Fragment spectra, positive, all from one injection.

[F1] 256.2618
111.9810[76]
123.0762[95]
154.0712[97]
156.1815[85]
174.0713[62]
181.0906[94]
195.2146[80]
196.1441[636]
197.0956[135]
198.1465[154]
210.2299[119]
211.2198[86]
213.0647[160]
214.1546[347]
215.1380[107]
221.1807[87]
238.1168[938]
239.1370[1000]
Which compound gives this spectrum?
Tentative composition C16H34NO+. Much of the strong signal is not assigned to this ion. Elutes at 85.8 min.

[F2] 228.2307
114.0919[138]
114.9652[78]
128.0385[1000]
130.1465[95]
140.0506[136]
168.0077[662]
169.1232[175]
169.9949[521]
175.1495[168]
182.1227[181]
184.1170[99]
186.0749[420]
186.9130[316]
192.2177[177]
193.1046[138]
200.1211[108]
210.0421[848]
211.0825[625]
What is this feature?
Tentative composition C14H30NO+. Much of the strong signal is not assigned to this ion. Elutes at 85.8 min.

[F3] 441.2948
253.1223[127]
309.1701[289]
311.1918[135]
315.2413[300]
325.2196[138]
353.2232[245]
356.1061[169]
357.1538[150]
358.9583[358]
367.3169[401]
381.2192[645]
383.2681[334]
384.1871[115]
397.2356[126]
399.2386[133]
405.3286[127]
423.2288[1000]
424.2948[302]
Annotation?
Tentative composition C26H42NaO4+. A better scan would help confirm this. Elutes at 85.6 min.

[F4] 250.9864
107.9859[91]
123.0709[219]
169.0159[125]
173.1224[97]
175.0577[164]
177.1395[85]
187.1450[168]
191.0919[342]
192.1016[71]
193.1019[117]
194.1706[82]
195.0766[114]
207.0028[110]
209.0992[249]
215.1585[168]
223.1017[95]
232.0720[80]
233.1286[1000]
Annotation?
Reads as inorganic or metal-containing ion. A better scan would help confirm this. Estimated probability 0.78. Elutes at 85.7 min.

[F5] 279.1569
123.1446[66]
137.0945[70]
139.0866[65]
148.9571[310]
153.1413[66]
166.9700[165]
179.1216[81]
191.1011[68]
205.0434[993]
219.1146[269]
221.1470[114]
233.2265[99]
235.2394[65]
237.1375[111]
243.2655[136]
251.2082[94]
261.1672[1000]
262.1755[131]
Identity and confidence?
Ion formula C16H23O4+; adduct and structure open. A better scan would help confirm this. Much of the strong signal is not assigned to this ion. Elutes at 86.1 min.

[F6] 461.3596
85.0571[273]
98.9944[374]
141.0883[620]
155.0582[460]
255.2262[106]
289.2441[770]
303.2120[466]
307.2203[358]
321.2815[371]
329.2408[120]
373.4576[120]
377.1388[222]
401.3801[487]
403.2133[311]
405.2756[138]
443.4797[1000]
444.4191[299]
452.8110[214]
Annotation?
Tentative composition C29H49O4+. A better scan would help confirm this. Much of the strong signal is not assigned to this ion. Elutes at 85.2 min.

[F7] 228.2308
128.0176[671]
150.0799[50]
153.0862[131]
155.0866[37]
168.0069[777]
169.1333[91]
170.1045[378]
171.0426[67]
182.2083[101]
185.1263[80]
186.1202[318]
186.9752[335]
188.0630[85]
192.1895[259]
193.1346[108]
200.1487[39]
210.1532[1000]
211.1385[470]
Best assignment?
Tentative composition C14H30NO+. A better scan would help confirm this. Much of the strong signal is not assigned to this ion. Elutes at 84.7 min.

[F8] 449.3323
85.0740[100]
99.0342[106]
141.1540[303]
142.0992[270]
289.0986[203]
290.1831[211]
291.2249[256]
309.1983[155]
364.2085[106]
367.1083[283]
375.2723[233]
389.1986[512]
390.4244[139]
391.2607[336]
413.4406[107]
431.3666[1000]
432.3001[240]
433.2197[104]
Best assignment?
Tentative composition C26H45N2O4+. A better scan would help confirm this. Much of the strong signal is not assigned to this ion. Elutes at 85.9 min.

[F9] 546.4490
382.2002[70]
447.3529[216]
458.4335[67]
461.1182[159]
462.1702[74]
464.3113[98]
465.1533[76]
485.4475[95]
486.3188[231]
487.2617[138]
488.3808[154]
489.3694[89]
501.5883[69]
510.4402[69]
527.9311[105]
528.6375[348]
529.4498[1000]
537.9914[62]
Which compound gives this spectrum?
Tentative composition C34H60NO4+. A better scan would help confirm this. Elutes at 85.6 min.

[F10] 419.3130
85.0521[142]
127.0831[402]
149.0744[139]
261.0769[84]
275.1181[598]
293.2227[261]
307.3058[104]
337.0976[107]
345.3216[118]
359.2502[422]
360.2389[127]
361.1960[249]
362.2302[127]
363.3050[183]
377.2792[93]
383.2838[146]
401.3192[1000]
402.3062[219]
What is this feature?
Tentative composition C26H43O4+. A better scan would help confirm this. Much of the strong signal is not assigned to this ion. Elutes at 85.6 min.

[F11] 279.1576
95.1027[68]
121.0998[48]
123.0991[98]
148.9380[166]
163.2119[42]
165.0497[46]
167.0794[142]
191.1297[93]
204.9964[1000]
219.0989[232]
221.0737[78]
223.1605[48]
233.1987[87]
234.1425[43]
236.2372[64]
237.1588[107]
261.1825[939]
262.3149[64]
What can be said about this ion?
Ion formula C16H23O4+; adduct and structure open. A better scan would help confirm this. Much of the strong signal is not assigned to this ion. Elutes at 85.0 min.

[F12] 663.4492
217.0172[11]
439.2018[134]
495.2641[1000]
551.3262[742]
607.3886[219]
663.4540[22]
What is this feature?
[M+H]+ of C42H63O4P; best candidate, uncertain: Tris(2,4-di-tert-butylphenyl)phosphate, CC(C)(C)c1ccc(OP(=O)(Oc2ccc(C(C)(C)C)cc2C(C)(C)C)Oc2ccc(C(C)(C)C)cc2C(C)(C)C)c(C(C)(C)C)c1. Likely class: Organic phosphoric acids and derivatives. Estimated probability 0.54. Elutes at 85.8 min.
Possible structures for C42H63O4P [M+H]+ (probability): Tris(2,4-di-tert-butylphenyl)phosphate, CC(C)(C)c1ccc(OP(=O)(Oc2ccc(C(C)(C)C)cc2C(C)(C)C)Oc2ccc(C(C)(C)C)cc2C(C)(C)C)c(C(C)(C)C)c1 (0.54) | tris(3,5-ditert-butylphenyl) phosphate, CC(C)(C)c1cc(OP(=O)(Oc2cc(C(C)(C)C)cc(C(C)(C)C)c2)Oc2cc(C(C)(C)C)cc(C(C)(C)C)c2)cc(C(C)(C)C)c1 (0.04) | other (0.42)
Annotated peaks: 663.4540 C42H64O4P+ precursor | 607.3886 C38H56O4P+ (loss of C4H8) | 551.3262 C34H48O4P+ | 495.2641 C30H40O4P+ | 439.2018 C26H32O4P+

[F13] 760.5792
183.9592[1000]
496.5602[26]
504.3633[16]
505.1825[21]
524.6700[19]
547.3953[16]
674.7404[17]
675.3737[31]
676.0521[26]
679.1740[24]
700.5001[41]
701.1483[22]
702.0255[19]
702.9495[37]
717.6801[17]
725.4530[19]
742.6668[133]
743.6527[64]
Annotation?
Tentative composition C42H83NO8P+. A better scan would help confirm this. Much of the strong signal is not assigned to this ion. Elutes at 85.0 min.

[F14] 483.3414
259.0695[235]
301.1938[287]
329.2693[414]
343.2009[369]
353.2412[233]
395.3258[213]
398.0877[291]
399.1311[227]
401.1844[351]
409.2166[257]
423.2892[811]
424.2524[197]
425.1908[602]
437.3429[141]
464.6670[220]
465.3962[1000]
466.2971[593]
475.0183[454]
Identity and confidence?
Tentative composition C29H48NaO4+. Another ion of the same compound would help confirm this. Elutes at 85.9 min.

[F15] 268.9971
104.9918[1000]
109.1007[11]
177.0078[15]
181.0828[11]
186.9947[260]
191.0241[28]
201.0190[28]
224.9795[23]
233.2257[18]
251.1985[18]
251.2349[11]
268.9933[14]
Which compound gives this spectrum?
Probably not a sample metabolite as such: salt cluster ion, C6H9O6Na4+. Estimated probability 0.97. Elutes at 85.7 min.

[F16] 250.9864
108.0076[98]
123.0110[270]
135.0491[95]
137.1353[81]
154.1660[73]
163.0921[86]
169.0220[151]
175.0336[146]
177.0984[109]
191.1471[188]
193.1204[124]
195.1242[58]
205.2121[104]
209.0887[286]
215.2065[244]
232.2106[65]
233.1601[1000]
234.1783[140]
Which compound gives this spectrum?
Reads as inorganic or metal-containing ion. A better scan would help confirm this. Estimated probability 0.78. Elutes at 84.7 min.

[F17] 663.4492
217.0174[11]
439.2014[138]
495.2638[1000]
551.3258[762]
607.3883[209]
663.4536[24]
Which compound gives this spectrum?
[M+H]+ of C42H63O4P; best candidate, uncertain: Tris(2,4-di-tert-butylphenyl)phosphate, CC(C)(C)c1ccc(OP(=O)(Oc2ccc(C(C)(C)C)cc2C(C)(C)C)Oc2ccc(C(C)(C)C)cc2C(C)(C)C)c(C(C)(C)C)c1. Likely class: Organic phosphoric acids and derivatives. Estimated probability 0.54. Elutes at 84.8 min.
Possible structures for C42H63O4P [M+H]+ (probability): Tris(2,4-di-tert-butylphenyl)phosphate, CC(C)(C)c1ccc(OP(=O)(Oc2ccc(C(C)(C)C)cc2C(C)(C)C)Oc2ccc(C(C)(C)C)cc2C(C)(C)C)c(C(C)(C)C)c1 (0.54) | tris(3,5-ditert-butylphenyl) phosphate, CC(C)(C)c1cc(OP(=O)(Oc2cc(C(C)(C)C)cc(C(C)(C)C)c2)Oc2cc(C(C)(C)C)cc(C(C)(C)C)c2)cc(C(C)(C)C)c1 (0.04) | other (0.42)
Annotated peaks: 663.4536 C42H64O4P+ precursor | 607.3883 C38H56O4P+ (loss of C4H8) | 551.3258 C34H48O4P+ | 495.2638 C30H40O4P+ | 439.2014 C26H32O4P+

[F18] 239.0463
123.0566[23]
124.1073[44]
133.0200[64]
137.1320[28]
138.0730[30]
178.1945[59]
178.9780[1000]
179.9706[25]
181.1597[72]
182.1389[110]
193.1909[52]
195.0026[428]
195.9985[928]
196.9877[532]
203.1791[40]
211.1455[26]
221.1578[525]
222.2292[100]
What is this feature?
Reads as inorganic or metal-containing ion. A better scan would help confirm this. Estimated probability 0.75. Elutes at 85.5 min.

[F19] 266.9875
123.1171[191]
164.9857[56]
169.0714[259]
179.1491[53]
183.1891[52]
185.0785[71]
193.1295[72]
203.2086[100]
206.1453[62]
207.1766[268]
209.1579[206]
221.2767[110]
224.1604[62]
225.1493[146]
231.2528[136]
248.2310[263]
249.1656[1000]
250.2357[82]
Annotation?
Reads as inorganic or metal-containing ion. A better scan would help confirm this. Estimated probability 0.78. Elutes at 85.4 min.

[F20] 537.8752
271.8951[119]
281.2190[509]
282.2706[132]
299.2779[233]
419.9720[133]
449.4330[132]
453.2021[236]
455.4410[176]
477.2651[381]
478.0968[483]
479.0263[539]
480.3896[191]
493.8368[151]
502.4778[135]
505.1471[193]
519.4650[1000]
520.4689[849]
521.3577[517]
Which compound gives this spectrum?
Reads as inorganic or metal-containing ion. A better scan would help confirm this. Estimated probability 0.78. Elutes at 85.5 min.

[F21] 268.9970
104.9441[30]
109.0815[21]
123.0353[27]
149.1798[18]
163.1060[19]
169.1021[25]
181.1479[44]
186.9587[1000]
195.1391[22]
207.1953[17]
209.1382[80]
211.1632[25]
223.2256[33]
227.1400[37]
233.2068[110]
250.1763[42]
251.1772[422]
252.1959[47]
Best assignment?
Probably not a sample metabolite as such: salt cluster ion, C6H9O6Na4+. A better scan would help confirm this. Estimated probability 0.95. Elutes at 84.7 min.

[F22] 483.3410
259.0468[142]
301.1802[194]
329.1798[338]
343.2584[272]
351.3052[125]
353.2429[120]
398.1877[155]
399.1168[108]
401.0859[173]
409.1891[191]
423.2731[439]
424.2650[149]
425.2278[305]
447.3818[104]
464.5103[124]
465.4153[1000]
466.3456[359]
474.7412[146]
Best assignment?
Tentative composition C29H48NaO4+. Another ion of the same compound would help confirm this. Elutes at 84.9 min.

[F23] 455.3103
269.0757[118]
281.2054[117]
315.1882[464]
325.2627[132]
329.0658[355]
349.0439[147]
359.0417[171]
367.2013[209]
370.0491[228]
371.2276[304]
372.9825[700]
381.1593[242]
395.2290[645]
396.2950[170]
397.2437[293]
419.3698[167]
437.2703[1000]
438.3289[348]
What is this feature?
Tentative composition C27H44NaO4+. Another ion of the same compound would help confirm this. Elutes at 85.1 min.

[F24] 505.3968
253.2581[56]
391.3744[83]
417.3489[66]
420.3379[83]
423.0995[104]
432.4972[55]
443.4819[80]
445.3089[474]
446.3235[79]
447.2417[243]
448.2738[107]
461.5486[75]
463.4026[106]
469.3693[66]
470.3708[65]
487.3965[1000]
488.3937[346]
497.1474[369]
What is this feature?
Tentative composition C30H53N2O4+. Elutes at 85.5 min.

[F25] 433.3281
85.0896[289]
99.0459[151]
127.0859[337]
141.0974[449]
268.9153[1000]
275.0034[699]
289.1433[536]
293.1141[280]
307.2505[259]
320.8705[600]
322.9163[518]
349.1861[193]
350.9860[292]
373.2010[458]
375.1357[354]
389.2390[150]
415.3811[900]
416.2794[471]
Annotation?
Tentative composition C27H45O4+. A better scan would help confirm this. Much of the strong signal is not assigned to this ion. Elutes at 84.9 min.

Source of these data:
Sample origin: Homo sapiens
MS platform: LTQ Orbitrap Velos
Material: Calu-3 2B4 cells
Method: lipidomics, positive mode
Time: 0 hours
Treatment: MERS-CoV delta35 mutant infection
Title: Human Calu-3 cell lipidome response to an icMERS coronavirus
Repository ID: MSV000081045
